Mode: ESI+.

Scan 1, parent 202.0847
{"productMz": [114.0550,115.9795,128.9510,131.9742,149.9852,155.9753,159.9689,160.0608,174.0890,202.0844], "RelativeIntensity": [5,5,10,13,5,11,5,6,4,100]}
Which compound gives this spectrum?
Neutral losses: CO to 174.0890. Best ion formula, uncertain: C10H13NNaO2+. This ion alone may not settle the call. tR 103 s.

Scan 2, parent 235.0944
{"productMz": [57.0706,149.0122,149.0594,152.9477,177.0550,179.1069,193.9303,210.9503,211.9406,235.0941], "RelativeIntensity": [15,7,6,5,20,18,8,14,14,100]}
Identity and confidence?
Composition C11H16NaO4+; not identified further. This scan alone may not settle the call. tR 106 s.

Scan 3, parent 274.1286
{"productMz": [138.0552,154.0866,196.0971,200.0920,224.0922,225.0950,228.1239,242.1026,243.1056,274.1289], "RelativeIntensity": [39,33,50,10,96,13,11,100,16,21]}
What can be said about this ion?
Neutral losses: CH4O to 242.1026, CH2O2 to 228.1239. Fragments: 242.1026 C11H16NO5+, 224.0922 C11H14NO4+, 196.0971 C10H14NO3+, 138.0552 C7H8NO2+. C12H20NO6+; most likely C12H19NO6 as [M+H]+. No structure assigned. Class: Carboxylic acids and derivatives. tR 106 s.

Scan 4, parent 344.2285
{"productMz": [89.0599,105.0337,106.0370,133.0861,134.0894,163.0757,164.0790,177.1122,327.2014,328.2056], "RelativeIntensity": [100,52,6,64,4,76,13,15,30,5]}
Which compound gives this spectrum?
Neutral losses: NH3 to 327.2014. Peaks explained: 163.0757 C10H11O2+, 89.0599 C4H9O2+. Likely heptaethylene glycol, OCCOCCOCCOCCOCCOCCOCCO (C14H30O8, [M+NH4]+). Class: Organooxygen compounds. tR 102 s.
Chance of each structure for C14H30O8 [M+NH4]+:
- heptaethylene glycol, OCCOCCOCCOCCOCCOCCOCCO: 0.89
- none of these: 0.11

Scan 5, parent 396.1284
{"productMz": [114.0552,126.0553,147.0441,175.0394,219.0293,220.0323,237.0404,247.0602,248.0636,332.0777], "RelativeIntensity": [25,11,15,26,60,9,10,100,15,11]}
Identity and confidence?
Best ion formula, uncertain: C18H22NO9+. This ion alone may not settle the call. tR 108 s.

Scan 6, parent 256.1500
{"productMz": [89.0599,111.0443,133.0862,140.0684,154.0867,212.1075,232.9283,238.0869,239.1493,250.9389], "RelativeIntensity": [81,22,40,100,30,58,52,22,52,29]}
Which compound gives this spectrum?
Fragments with one fitting formula: 89.0599 C4H9O2+. Often a marker: 89.0599 (polyethylene glycol unit); isomers are possible. No confident formula. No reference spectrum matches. tR 102 s.

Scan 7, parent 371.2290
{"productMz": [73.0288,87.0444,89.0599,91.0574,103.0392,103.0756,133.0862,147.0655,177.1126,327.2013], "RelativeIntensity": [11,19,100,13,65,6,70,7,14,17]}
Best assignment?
Likely Octaethylene glycol, OCCOCCOCCOCCOCCOCCOCCOCCO (C16H34O9, [M+H]+). Class: Organooxygen compounds. tR 107 s.
Chance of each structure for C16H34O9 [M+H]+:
- Octaethylene glycol, OCCOCCOCCOCCOCCOCCOCCOCCO: 0.87
- none of these: 0.13

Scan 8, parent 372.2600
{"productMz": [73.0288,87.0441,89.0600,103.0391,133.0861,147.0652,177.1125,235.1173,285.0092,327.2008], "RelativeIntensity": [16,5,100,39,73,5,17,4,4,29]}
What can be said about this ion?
Neutral losses: C2H7N to 327.2008. C16H38NO8+; most likely C16H34O8 as [M+NH4]+. No structure assigned. tR 104 s.

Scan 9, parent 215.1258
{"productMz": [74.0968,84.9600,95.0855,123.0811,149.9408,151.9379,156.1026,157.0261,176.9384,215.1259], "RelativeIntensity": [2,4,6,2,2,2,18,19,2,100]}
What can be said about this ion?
Fragments with one fitting formula: 156.1026 C8H14NO2+, 95.0855 C7H11+, 74.0968 C4H12N+. No confident formula. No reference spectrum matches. tR 109 s.

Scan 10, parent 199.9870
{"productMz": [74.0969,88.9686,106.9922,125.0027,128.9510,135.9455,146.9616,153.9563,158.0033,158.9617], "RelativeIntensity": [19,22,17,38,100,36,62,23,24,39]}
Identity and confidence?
Probably not a sample metabolite as such: iron adduct ion, FeC5H8N2O3+. tR 109 s.

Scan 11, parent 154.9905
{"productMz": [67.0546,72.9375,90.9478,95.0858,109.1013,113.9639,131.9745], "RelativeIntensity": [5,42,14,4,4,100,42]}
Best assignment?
Reads as inorganic or metal-containing ion. tR 103 s.

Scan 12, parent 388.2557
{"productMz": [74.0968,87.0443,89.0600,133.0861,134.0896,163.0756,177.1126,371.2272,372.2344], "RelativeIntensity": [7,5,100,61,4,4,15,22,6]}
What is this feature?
Likely Octaethylene glycol, OCCOCCOCCOCCOCCOCCOCCOCCO (C16H34O9, [M+NH4]+). Class: Organooxygen compounds. tR 108 s.
Chance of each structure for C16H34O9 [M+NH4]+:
- Octaethylene glycol, OCCOCCOCCOCCOCCOCCOCCOCCO: 0.90
- none of these: 0.10

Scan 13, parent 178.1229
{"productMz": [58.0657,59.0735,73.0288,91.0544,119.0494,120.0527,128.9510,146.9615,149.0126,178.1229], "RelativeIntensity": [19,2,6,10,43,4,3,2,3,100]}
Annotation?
Neutral losses: C3H9N to 119.0494. C11H16NO+; most likely C11H16NO as [M]+. No structure assigned. tR 107 s.
Chance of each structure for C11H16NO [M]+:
- trimethyl(phenacyl)azanium, C[N+](C)(C)CC(=O)c1ccccc1: 0.52
- none of these: 0.48

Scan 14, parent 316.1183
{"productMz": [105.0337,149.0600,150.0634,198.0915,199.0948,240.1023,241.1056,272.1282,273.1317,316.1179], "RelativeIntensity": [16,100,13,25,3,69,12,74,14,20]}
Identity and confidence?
Neutral losses: CO2 to 272.1282. C17H18NO5+; most likely C17H17NO5 as [M+H]+. No structure assigned. tR 105 s.

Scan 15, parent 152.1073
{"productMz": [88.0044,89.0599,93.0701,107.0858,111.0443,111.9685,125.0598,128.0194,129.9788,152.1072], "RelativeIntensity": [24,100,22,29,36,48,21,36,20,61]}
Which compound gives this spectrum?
Neutral losses: CH3NO to 107.0858. Best ion formula, uncertain: C9H14NO+. Much of the strong signal is not assigned to this ion. tR 105 s.

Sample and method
Organism or sample type: Homo sapiens
Acquired on: Q Exactive
Sample: extract: ethanol-water (9:1); run type: standard; method: C18 reverse phase, positive ESI, Q Exactive
Keywords: SEED, untargeted metabolomics, fecal
Repository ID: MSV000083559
